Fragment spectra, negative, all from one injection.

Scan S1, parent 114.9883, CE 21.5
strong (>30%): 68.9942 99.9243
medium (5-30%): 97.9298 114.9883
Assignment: Likely inorganic or metal-containing ion. A better scan would help confirm this. Estimated probability 0.78. The spectrum may be mixed. Observed at 1990 s.

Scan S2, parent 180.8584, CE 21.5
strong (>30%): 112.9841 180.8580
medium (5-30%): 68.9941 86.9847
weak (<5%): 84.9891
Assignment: Likely inorganic or metal-containing ion. Estimated probability 0.80. The spectrum may be mixed. Observed at 1990 s.

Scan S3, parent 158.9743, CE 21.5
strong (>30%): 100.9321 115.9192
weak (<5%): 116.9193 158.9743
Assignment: Likely inorganic or metal-containing ion. Estimated probability 0.80. Observed at 1990 s.

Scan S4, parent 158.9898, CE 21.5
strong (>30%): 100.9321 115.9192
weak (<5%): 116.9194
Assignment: Likely inorganic or metal-containing ion. Estimated probability 0.80. The spectrum may be mixed. Observed at 1991 s.

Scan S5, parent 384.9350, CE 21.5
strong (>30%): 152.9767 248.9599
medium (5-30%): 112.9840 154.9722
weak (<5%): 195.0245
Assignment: Likely inorganic or metal-containing ion. Estimated probability 0.80. Observed at 1991 s.

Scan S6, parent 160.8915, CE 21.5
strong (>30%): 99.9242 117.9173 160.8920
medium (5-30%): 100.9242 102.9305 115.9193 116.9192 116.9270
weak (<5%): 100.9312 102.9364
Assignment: Likely inorganic or metal-containing ion. Estimated probability 0.80. The spectrum may be mixed. Observed at 1993 s.

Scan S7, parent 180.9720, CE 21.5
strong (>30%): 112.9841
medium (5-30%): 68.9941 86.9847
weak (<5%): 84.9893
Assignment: Likely inorganic or metal-containing ion. Estimated probability 0.80. Observed at 1993 s.

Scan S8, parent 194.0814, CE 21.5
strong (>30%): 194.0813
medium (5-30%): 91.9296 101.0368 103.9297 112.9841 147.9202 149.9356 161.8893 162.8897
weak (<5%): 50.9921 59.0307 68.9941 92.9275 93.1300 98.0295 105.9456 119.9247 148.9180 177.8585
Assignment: Likely inorganic or metal-containing ion. A better scan would help confirm this. Estimated probability 0.78. The spectrum may be mixed. Observed at 1993 s.

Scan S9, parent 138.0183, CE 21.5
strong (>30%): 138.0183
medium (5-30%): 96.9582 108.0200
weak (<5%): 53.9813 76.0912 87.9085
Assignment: Likely inorganic or metal-containing ion. A better scan would help confirm this. Estimated probability 0.78. Observed at 1993 s.

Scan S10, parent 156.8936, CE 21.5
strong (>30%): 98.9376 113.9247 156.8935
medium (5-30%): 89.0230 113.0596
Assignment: Likely inorganic or metal-containing ion. Estimated probability 0.80. The spectrum may be mixed. Observed at 1994 s.

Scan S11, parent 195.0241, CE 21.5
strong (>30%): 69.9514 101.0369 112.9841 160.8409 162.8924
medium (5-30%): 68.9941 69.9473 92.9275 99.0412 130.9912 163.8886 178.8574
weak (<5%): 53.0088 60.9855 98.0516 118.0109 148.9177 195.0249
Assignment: Likely inorganic or metal-containing ion. Estimated probability 0.80. The spectrum may be mixed. Observed at 1994 s.

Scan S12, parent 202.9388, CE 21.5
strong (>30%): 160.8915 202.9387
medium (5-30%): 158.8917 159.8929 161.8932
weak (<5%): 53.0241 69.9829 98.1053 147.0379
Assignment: Likely inorganic or metal-containing ion. Estimated probability 0.80. Observed at 1994 s.

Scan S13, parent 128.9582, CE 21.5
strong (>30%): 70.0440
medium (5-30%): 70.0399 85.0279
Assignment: Likely inorganic or metal-containing ion. A better scan would help confirm this. Estimated probability 0.78. The spectrum may be mixed. Observed at 1994 s.

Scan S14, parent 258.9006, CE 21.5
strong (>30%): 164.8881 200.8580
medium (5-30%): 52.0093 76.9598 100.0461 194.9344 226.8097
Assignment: Likely inorganic or metal-containing ion. A better scan would help confirm this. Estimated probability 0.78. Observed at 1994 s.

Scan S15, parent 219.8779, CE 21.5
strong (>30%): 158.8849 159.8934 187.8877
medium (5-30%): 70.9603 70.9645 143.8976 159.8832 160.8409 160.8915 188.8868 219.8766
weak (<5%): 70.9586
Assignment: Likely inorganic or metal-containing ion. Estimated probability 0.80. Observed at 1996 s.

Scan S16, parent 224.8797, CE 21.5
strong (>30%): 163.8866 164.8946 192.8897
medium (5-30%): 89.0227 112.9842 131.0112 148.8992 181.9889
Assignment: Likely inorganic or metal-containing ion. Estimated probability 0.80. Observed at 1997 s.

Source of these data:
Species: Solanum lycopersicum
Acquired on: Thermo Q Exactive Plus Orbitrap
Study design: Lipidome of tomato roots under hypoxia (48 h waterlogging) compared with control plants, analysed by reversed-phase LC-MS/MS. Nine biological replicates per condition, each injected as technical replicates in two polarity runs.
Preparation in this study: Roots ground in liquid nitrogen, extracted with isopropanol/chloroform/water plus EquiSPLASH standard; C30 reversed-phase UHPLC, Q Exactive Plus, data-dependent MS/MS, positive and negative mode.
Sample: strain: Moneymaker; method: C30 reversed phase, negative mode; extract: isopropanol/chloroform/methanol lipid extraction; treatment: control (no waterlogging); material: roots
Dataset: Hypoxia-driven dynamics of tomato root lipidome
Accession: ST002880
